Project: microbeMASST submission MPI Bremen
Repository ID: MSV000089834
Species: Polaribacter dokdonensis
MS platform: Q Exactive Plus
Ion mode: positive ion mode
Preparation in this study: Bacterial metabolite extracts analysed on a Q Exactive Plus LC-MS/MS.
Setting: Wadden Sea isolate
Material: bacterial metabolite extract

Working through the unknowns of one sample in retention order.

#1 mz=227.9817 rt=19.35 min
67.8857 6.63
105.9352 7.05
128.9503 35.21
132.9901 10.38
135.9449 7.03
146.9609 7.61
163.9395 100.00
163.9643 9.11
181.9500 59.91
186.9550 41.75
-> Reads as inorganic or metal-containing ion. (p = 0.80)

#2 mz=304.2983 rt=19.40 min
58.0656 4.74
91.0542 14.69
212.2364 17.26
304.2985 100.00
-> [M]+ of C21H38N; probably Benzododecinium, CCCCCCCCCCCC[N+](C)(C)Cc1ccccc1 or a near isomer. (p = 0.84).
Structure candidates for C21H38N [M]+, most likely first: Benzododecinium, CCCCCCCCCCCC[N+](C)(C)Cc1ccccc1 84%; other 16%
Peak assignments: 58.0656 = C3H8N+; 91.0542 = C7H7+; 212.2364 = C14H30N+ loss of C7H8; 304.2985 = C21H38N+ (precursor)

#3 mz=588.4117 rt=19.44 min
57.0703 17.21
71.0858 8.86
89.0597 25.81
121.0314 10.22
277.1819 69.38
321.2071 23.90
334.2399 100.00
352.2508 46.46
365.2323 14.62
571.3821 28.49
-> Tentative composition C28H62NO9S+. A better scan would help confirm this.

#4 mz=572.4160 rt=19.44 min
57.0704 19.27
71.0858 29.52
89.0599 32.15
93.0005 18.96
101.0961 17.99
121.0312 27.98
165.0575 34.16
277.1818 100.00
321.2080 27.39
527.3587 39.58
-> Fragments with one fitting formula: 101.0961 C6H13O+, 89.0599 C4H9O2+, 71.0858 C5H11+, 57.0704 C4H9+. Often a marker: 89.0599 (polyethylene glycol unit); isomers are possible.

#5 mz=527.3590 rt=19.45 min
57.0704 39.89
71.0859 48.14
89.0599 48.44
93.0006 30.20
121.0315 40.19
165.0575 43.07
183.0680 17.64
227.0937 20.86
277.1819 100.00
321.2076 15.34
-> Tentative composition C26H55O8S+. This ion alone may not settle the call. (p = 0.76).
Peak assignments: 57.0704 = C4H9+; 71.0859 = C5H11+; 89.0599 = C4H9O2+; 93.0006 = C2H5O2S+; 121.0315 = C4H9O2S+; 165.0575 = C6H13O3S+; 183.0680 = C6H15O4S+; 227.0937 = C8H19O5S+; 277.1819 = C14H29O3S+

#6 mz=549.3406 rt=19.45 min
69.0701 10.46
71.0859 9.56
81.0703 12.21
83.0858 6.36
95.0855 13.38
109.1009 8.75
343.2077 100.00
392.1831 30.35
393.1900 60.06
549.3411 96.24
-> Tentative composition C26H54NaO8S+. This ion alone may not settle the call. (p = 0.80).
Peak assignments: 69.0701 = C5H9+; 71.0859 = C5H11+; 81.0703 = C6H9+; 83.0858 = C6H11+; 95.0855 = C7H11+; 109.1009 = C8H13+; 343.2077 = C16H32NaO6+; 393.1900 = C16H34NaO7S+; 549.3411 = C26H54NaO8S+ (precursor)

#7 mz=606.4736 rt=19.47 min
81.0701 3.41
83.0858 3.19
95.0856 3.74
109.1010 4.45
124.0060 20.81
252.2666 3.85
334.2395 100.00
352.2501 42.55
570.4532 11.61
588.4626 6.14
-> C33H68NO6S+; most likely C33H67NO6S as [M+H]+. No structure assigned. Likely class: Fatty Acyls. (p = 0.86).
Structure candidates for C33H67NO6S [M+H]+, most likely first: CC(C)CCCCCCCCCCCC(O)C(=O)NC(CS(=O)(=O)O)C(O)CCCCCCCCCCCC(C)C (in silico) 7%; CCCCCCCCCCCCCCC(O)C(=O)NC(CS(=O)(=O)O)C(O)CCCCCCCCCCCCCC 4%; other 89%
Peak assignments: 109.1010 = C8H13+; 124.0060 = C2H6NO3S+; 334.2395 = C17H36NO3S+; 352.2501 = C17H38NO4S+; 570.4532 = C33H64NO4S+ loss of 2 H2O; 588.4626 = C33H66NO5S+ loss of H2O

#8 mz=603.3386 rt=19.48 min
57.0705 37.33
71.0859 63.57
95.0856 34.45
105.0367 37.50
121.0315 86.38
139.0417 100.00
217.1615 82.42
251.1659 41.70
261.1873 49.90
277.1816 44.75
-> Fragments with one fitting formula: 95.0856 C7H11+, 71.0859 C5H11+.

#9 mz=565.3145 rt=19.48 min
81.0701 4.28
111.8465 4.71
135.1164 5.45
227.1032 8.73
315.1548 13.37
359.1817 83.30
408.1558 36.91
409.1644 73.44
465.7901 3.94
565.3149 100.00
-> Tentative composition C26H54KO8S+. This ion alone may not settle the call. (p = 0.52).
Peak assignments: 81.0701 = C6H9+; 135.1164 = C10H15+; 227.1032 = C10H20KO3+; 359.1817 = C16H32KO6+; 409.1644 = C16H34KO7S+; 565.3149 = C26H54KO8S+ (precursor)

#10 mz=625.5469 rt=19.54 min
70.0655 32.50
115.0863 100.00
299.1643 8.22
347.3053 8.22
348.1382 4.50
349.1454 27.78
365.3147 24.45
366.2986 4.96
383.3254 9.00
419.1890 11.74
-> C37H73N2O5+; most likely C37H72N2O5 as [M+H]+. No structure assigned. Likely class: Carboxylic acids and derivatives. (p = 0.97).
Structure candidates for C37H72N2O5 [M+H]+, most likely first: Ornithine-containing lipid, CC(C)CCCCCCCCCCCC(=O)OC(CCCCCCCCCCCC(C)C)CC(=O)NC(CCCN)C(=O)O 19%; CCCCCCCCCCCCCCC(CC(=O)NC(CCCN)C(=O)O)OC(=O)CCCCCCCCCCCC(C)C (in silico) 5%; other 76%
Peak assignments: 70.0655 = C4H8N+; 115.0863 = C5H11N2O+; 365.3147 = C22H41N2O2+; 366.2986 = C22H40NO3+; 383.3254 = C22H43N2O3+

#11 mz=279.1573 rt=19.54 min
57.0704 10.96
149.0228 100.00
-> Tentatively Dibutyl phthalate, CCCCOC(=O)c1ccccc1C(=O)OCCCC or a related isomer (C16H22O4, [M+H]+). Likely class: Benzene and substituted derivatives. (p = 0.52).
Structure candidates for C16H22O4 [M+H]+, most likely first: Dibutyl phthalate, CCCCOC(=O)c1ccccc1C(=O)OCCCC 52%; Diisobutyl phthalate, CC(C)COC(=O)c1ccccc1C(=O)OCC(C)C 6%; MEHP, CCCCC(CC)COC(=O)c1ccccc1C(=O)O 3%; other 39%
Peak assignments: 57.0704 = C4H9+; 149.0228 = C8H5O3+

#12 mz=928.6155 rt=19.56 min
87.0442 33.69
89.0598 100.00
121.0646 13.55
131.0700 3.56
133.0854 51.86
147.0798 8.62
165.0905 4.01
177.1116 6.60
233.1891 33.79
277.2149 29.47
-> Tentatively CC(C)(C)CC(C)(C)c1ccc(OCCOCCOCCOCCOCCOCCOCCOCCOCCOCCOCCOCCOCCOCCOCCOCCO)cc1 or a related isomer (C46H86O17, [M+NH4]+). (p = 0.50).
Structure candidates for C46H86O17 [M+NH4]+, most likely first: CC(C)(C)CC(C)(C)c1ccc(OCCOCCOCCOCCOCCOCCOCCOCCOCCOCCOCCOCCOCCOCCOCCOCCO)cc1 32%; CCCCCCCCc1ccc(OCCOCCOCCOCCOCCOCCOCCOCCOCCOCCOCCOCCOCCOCCOCCOCCO)cc1 14%; other 54%
Peak assignments: 87.0442 = C4H7O2+; 89.0598 = C4H9O2+; 121.0646 = C8H9O+; 133.0854 = C6H13O3+; 147.0798 = C10H11O+; 165.0905 = C10H13O2+; 177.1116 = C8H17O4+; 233.1891 = C16H25O+; 277.2149 = C18H29O2+

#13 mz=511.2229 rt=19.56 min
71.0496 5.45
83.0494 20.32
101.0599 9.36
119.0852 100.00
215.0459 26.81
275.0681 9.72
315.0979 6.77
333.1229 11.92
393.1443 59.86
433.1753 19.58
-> Tentative composition C29H36O6P+. (p = 0.78).
Structure candidates for C29H35O6P [M+H]+, most likely first: CC(C)(c1ccccc1)c1ccc(OP2(=O)OCC(CO)(CO)CO2)c(C(C)(C)c2ccccc2)c1 (in silico) 10%; other 90%
Peak assignments: 71.0496 = C4H7O+; 83.0494 = C5H7O+; 101.0599 = C5H9O2+; 119.0852 = C9H11+; 215.0459 = C9H12O4P+; 275.0681 = C11H16O6P+; 315.0979 = C14H20O6P+; 393.1443 = C20H26O6P+; 433.1753 = C23H30O6P+ loss of C6H6

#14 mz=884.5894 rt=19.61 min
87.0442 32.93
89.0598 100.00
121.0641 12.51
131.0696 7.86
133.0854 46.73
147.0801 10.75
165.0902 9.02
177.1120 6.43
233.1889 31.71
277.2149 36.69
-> Tentatively CC(C)(C)CC(C)(C)c1ccc(OCCOCCOCCOCCOCCOCCOCCOCCOCCOCCOCCOCCOCCOCCOCCO)cc1 (C44H82O16, [M+NH4]+). (p = 0.56).
Structure candidates for C44H82O16 [M+NH4]+, most likely first: CC(C)(C)CC(C)(C)c1ccc(OCCOCCOCCOCCOCCOCCOCCOCCOCCOCCOCCOCCOCCOCCOCCO)cc1 56%; other 44%
Peak assignments: 87.0442 = C4H7O2+; 89.0598 = C4H9O2+; 121.0641 = C8H9O+; 131.0696 = C6H11O3+; 133.0854 = C6H13O3+; 147.0801 = C10H11O+; 165.0902 = C10H13O2+; 177.1120 = C8H17O4+; 233.1889 = C16H25O+; 277.2149 = C18H29O2+

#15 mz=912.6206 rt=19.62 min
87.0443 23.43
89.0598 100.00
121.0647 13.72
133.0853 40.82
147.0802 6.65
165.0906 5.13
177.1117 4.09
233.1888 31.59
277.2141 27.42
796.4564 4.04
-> C46H90NO16+; most likely C46H86O16 as [M+NH4]+. No structure assigned. (p = 0.83).
Structure candidates for C46H86O16 [M+NH4]+, most likely first: CCCCCCCCCCc1ccc(OCCOCCOCCOCCOCCOCCOCCOCCOCCOCCOCCOCCOCCOCCOCCO)cc1 (in silico) 7%; CCOCCOCCOCCOCCOCCOCCOCCOCCOCCOCCOCCOCCOCCOCCOCCOc1ccc(C(C)(C)CC(C)(C)C)cc1 (in silico) 6%; CCCCCCCCc1ccc(OCCOCCOCCOCCOCCOCCOCCOCCOCCOCCOCCOCCOCCOCCOCCOCC)cc1 (in silico) 4%; other 83%
Peak assignments: 87.0443 = C4H7O2+; 89.0598 = C4H9O2+; 121.0647 = C8H9O+; 133.0853 = C6H13O3+; 147.0802 = C10H11O+; 165.0906 = C10H13O2+; 177.1117 = C8H17O4+; 233.1888 = C16H25O+
